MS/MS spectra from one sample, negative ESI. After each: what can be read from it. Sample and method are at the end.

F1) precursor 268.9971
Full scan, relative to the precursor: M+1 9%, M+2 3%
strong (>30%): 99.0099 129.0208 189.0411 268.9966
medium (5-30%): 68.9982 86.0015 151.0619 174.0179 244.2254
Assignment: Likely formula C7H10O9S ([M-H]-, ion C7H9O9S-). RT 2.9 min. Collision energy 53.
Chance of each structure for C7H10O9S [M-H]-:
  COC1=C(OS(=O)(=O)O)C(=O)OC1C(O)CO (in silico) 0.13
  COC1=C(OS(=O)(=O)O)C(C(O)CO)OC1=O (in silico) 0.08
  something else 0.79
Annotated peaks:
  68.9982 C3HO2-
  99.0099 C4H3O3-
  174.0179 C6H6O6-•
  189.0411 C7H9O6- (loss of SO3)
  268.9966 C7H9O9S- (precursor)

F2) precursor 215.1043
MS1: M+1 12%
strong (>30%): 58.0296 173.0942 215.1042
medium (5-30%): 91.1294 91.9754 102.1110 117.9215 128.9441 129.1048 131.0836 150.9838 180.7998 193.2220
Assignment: Precursor loses C2H2O to 173.0942, C3H2O3 to 129.1048. RT 3.0 min. Collision energy 53.

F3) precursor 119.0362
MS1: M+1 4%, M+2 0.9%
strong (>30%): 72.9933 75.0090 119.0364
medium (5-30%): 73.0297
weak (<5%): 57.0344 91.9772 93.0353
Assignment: No annotation. RT 3.0 min. Collision energy 53.

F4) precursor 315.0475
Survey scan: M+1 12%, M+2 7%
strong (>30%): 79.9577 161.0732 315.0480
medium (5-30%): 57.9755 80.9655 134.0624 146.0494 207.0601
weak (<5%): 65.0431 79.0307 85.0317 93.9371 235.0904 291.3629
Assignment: Best ion formula, uncertain: C12H15N2O4S2-. RT 3.0 min. Collision energy 53.
Chance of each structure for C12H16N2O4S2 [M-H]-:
  Cc1ccc(OS(=O)(=O)O)c(C)c1NC1=NCCCS1 (in silico) 0.14
  something else 0.86
Annotated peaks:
  57.9755 CNS-
  80.9655 HO3S-
  134.0624 C8H8NO-
  146.0494 C8H6N2O-•
  161.0732 C9H9N2O-
  207.0601 C10H11N2OS-
  315.0480 C12H15N2O4S2- (precursor)

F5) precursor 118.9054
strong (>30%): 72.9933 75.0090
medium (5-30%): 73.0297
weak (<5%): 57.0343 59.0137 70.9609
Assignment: Unassigned. The spectrum may be mixed. RT 3.1 min. Collision energy 53.

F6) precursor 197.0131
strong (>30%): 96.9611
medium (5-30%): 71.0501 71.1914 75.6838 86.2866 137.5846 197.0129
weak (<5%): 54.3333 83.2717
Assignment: Reads as inorganic or metal-containing ion. RT 3.1 min. Collision energy 53.

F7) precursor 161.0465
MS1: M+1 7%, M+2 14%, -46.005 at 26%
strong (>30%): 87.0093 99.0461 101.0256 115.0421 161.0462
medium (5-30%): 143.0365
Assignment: Best ion formula, uncertain: C7H5N4O-. Some main peaks are unassigned, so the spectrum may be mixed. RT 3.1 min. Collision energy 53.

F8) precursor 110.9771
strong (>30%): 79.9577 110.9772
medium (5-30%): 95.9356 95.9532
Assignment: Reads as inorganic or metal-containing ion. RT 3.2 min. Collision energy 53.

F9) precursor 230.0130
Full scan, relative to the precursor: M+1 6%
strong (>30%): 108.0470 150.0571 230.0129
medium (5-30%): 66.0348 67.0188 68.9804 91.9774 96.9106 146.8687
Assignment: Ion formula C8H8NO5S-; adduct and structure open. RT 3.2 min. Collision energy 53.

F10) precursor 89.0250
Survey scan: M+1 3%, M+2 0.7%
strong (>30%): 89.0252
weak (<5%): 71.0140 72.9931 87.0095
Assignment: Likely formula C3H6O3 ([M-H]-, ion C3H5O3-). RT 3.2 min. Collision energy 53.
Chance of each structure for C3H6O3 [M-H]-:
  Lactic acid, CC(O)C(=O)O 0.12
  1,1-dihydroxypropan-2-one, CC(=O)C(O)O 0.08
  Dihydroxyacetone, O=C(CO)CO 0.06
  prop-2-ene-1,1,2-triol, C=C(O)C(O)O 0.05
  3,3-dihydroxypropanal, O=CCC(O)O 0.04
  something else 0.65
Annotated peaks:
  71.0140 C3H3O2- (loss of H2O)
  72.9931 C2HO3- (loss of CH4)
  89.0252 C3H5O3- (precursor)

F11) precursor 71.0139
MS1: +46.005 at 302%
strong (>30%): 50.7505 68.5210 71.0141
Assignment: Ion formula C3H3O2-; adduct and structure open. May be an in-source fragment. RT 3.2 min. Collision energy 53.

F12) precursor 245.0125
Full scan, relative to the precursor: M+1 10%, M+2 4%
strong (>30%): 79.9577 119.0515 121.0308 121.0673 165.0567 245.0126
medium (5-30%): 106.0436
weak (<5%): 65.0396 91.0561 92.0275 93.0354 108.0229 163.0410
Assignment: Best ion formula, uncertain: C9H9O6S-. This scan alone may not settle the call. RT 3.3 min. Collision energy 53.
Chance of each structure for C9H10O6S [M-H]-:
  3-(3-Hydroxyphenyl)propionic acid sulfate, O=C(O)CCc1cccc(OS(=O)(=O)O)c1 0.28
  something else 0.72
Annotated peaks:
  106.0436 C7H6O-•
  119.0515 C8H7O-
  121.0308 C7H5O2-
  121.0673 C8H9O-
  165.0567 C9H9O3- (loss of SO3)
  245.0126 C9H9O6S- (precursor)

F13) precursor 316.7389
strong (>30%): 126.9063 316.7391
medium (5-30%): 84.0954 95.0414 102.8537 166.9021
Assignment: Reads as inorganic or metal-containing ion. RT 3.3 min. Collision energy 53.

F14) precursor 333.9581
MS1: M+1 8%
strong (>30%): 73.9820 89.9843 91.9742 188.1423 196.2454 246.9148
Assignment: Reads as inorganic or metal-containing ion. RT 3.3 min. Collision energy 53.

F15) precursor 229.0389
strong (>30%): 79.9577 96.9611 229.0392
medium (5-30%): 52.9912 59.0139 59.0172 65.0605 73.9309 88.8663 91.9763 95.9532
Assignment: Likely calcium adduct ion: CaC8H13O5-. RT 3.3 min. Collision energy 53.

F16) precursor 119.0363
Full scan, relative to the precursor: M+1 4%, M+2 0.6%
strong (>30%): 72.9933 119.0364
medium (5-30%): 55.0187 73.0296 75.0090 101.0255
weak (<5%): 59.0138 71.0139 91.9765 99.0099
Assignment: Precursor loses H2O to 101.0255. RT 3.4 min. Collision energy 53.

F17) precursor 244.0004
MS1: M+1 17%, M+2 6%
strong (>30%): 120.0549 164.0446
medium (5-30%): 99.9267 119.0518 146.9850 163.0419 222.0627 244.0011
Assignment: Best ion formula, uncertain: C9H7O6S-. The selected precursor is its M+1 isotope peak. RT 3.4 min. Collision energy 53.

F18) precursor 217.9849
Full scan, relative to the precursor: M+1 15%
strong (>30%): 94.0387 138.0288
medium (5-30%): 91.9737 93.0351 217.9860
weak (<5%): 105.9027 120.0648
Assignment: Best ion formula, uncertain: C7H5O6S-. The selected precursor is its M+1 isotope peak. RT 3.4 min. Collision energy 53.

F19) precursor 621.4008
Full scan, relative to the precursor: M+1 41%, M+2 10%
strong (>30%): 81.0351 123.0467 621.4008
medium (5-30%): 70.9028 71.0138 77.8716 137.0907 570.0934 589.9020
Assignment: No confident match or formula. RT 3.4 min. Collision energy 53.

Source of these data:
Organism or sample type: Rattus norvegicus
Acquired on: Thermo Q Exactive Orbitrap
Time: 3 weeks treatment
Health: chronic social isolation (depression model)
Material: serum
Treatment: vehicle (saline)
Sample: group: Chronic social isolation
Title: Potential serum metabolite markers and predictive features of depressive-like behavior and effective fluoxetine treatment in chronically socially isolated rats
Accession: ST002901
